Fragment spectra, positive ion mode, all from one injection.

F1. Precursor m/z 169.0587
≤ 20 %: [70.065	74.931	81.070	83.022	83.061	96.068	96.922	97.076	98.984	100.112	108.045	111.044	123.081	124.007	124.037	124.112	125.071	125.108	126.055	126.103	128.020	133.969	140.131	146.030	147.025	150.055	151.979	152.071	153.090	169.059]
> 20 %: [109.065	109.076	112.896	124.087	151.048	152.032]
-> Ion C5H10N2NaO3+, likely [M+Na]+ of C5H10N2O3; structure open. RT 0.7 min.

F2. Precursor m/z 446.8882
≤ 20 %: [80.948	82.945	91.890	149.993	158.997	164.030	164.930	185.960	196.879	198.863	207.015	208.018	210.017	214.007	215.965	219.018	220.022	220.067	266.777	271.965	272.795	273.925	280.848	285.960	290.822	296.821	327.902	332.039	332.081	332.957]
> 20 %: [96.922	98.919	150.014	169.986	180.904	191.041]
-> Reads as inorganic or metal-containing ion. RT 0.6 min.

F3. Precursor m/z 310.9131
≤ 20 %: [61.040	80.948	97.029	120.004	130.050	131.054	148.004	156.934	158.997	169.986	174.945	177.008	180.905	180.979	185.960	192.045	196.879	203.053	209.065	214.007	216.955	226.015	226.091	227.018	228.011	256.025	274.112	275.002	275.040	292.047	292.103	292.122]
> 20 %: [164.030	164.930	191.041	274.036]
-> Reads as inorganic or metal-containing ion. This scan alone may not settle the call. RT 0.6 min.

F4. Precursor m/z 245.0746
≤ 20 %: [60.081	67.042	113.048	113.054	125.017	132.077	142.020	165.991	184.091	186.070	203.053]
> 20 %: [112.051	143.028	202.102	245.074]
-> Composition C7H14N2NaO6+; not identified further. This ion alone may not settle the call. RT 0.7 min.

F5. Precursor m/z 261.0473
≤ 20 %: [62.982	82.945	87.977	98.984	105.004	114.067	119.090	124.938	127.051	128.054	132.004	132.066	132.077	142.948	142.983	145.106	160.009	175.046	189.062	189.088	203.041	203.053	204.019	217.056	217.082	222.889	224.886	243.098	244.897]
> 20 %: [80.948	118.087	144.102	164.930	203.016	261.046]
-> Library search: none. Formula: undetermined. RT 0.7 min.

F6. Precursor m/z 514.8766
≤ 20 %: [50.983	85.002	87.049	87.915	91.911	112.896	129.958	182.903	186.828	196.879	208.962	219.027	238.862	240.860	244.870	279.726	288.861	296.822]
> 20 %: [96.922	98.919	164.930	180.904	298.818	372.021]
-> Reads as inorganic or metal-containing ion. RT 0.6 min.

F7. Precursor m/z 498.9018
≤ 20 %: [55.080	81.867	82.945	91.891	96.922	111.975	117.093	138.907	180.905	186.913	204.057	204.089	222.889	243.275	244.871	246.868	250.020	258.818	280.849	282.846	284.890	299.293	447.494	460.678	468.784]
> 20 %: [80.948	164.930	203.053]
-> Reads as inorganic or metal-containing ion. RT 0.6 min.

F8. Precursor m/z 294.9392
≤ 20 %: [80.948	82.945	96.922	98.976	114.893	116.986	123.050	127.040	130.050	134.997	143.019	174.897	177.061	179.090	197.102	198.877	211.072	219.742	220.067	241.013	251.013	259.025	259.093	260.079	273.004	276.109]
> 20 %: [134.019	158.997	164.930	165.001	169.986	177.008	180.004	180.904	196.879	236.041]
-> Reads as inorganic or metal-containing ion. This scan alone may not settle the call. RT 0.6 min.

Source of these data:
Organism or sample type: Rattus norvegicus
Instrument: Q Exactive
Sample: time: baseline; sex: female
Title: Nicotine Feeding Response Metabolomics
